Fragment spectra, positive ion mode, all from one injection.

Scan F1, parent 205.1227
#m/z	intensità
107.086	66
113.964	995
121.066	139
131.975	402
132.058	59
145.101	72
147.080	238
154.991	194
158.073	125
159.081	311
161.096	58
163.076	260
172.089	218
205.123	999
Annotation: Composition C13H17O2+; not identified further. May be an in-source fragment. Observed at 10.9 min.

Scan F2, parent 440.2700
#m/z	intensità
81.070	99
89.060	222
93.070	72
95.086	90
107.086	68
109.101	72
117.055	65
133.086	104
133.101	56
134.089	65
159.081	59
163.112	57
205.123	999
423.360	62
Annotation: Low-mass fragments fit 163.112 C11H15O+, 133.101 C10H13+, 133.086 C6H13O3+, 117.055 C5H9O3+, 109.101 C8H13+, 107.086 C8H11+, 95.086 C7H11+, 93.070 C7H9+, 89.060 C4H9O2+, 81.070 C6H9+. Possible markers: 89.060 (polyethylene glycol unit). Observed at 11.0 min.

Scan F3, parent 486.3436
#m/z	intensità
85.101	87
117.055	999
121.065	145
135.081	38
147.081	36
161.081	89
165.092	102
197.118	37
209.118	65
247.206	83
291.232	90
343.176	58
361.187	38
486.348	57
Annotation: [M+NH4]+ of C26H44O7; a weak lead is CCCCCCCCCc1ccc(OCCOCCOCCOCCOCC(=O)OC)cc1 or something close to it. Estimated probability 0.51. Observed at 11.0 min.
Annotated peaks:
85.101: C6H13+
117.055: C5H9O3+
121.065: C8H9O+
161.081: C7H13O4+
165.092: C10H13O2+
209.118: C12H17O3+
247.206: C17H27O+
291.232: C19H31O2+
343.176: C17H27O7+
486.348: C26H48NO7+ precursor

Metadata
Source given for the study: environmental samples
Mass spectrometer: Q Exactive
Study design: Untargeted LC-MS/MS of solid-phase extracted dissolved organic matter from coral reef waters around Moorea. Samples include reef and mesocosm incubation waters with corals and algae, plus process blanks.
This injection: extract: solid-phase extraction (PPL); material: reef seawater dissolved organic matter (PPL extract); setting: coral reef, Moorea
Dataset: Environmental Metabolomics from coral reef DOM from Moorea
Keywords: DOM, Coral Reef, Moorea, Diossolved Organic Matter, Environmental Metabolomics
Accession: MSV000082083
